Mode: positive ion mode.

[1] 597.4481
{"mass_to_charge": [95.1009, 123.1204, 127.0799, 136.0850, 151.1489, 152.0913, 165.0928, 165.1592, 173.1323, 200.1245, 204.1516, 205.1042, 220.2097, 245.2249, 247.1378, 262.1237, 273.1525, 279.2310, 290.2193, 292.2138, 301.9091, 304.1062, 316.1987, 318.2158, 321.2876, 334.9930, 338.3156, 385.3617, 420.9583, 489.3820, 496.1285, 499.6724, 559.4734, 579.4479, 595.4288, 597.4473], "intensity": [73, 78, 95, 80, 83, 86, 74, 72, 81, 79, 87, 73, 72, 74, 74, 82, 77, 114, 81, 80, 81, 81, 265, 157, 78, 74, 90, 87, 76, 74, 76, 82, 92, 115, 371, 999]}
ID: By mass alone: 151.1489 C11H19+. Candidate ion formulas, none certain: C33H61N2O7+ (68% of fragment height). Retention 13.3 min.

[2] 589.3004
{"mass_to_charge": [240.1286, 257.1344, 273.1231, 273.1633, 286.1341, 287.1363, 288.1480, 289.1534, 297.1204, 299.1393, 300.1416, 300.2534, 301.1538, 302.1579, 339.2468, 464.2298, 516.2643, 587.2693, 587.5651, 589.3033], "intensity": [30, 35, 39, 33, 84, 59, 249, 32, 36, 376, 218, 37, 999, 283, 36, 33, 31, 54, 31, 30], "annotation": ["", "", "", "", "C19H16N3+", "C11H19N4O5+", "", "", "", "C17H19N2O3+", "C12H20N4O5+•", "", "C17H21N2O3+", "", "", "", "", "", "", "C33H41N4O6+ precursor"]}
ID: C33H41N4O6+; most likely C33H40N4O6 as [M+H]+. No structure assigned. Retention 13.4 min.
Ranked candidates for C33H40N4O6 [M+H]+: CCC1=C(C)C(=Cc2[nH]c(Cc3[nH]c(C=C4NC(=O)C(CC)=C4C)c(C)c3CCC(=O)O)c(CCC(=O)O)c2C)NC1=O: 0.25; CCC1=C(C)C(=Cc2[nH]c(Cc3[nH]c(C=C4NC(=O)C(C)=C4CC)c(C)c3CCC(=O)O)c(CCC(=O)O)c2C)NC1=O: 0.20; CCC1=C(C)C(=O)N=C1Cc1[nH]c(Cc2[nH]c(CC3=NC(=O)C(C)=C3CC)c(C)c2CCC(=O)O)c(CCC(=O)O)c1C: 0.06; CCC1=C(C)C(=O)NC1=Cc1[nH]c(Cc2[nH]c(CC3=NC(=O)C(C)=C3CC)c(CCC(=O)O)c2C)c(C)c1CCC(=O)O: 0.04; other: 0.45

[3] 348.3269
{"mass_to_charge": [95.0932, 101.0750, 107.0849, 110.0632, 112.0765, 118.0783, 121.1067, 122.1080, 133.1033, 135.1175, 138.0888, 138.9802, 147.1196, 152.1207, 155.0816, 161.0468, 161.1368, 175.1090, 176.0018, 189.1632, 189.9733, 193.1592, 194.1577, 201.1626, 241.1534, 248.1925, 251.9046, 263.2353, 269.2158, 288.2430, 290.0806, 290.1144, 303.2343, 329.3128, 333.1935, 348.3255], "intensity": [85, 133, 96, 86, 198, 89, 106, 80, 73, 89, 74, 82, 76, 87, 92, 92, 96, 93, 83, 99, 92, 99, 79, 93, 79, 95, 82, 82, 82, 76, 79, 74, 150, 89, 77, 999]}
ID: Tentative composition C23H42NO+. This scan alone may not settle the call. Retention 13.4 min.

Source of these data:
Species: Homo sapiens
Mass spectrometer: maXis
Study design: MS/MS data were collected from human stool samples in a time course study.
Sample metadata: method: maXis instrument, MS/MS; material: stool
Dataset: Human Stool Study from Human Stool
Tags: Human, Time Course, Stool
Repository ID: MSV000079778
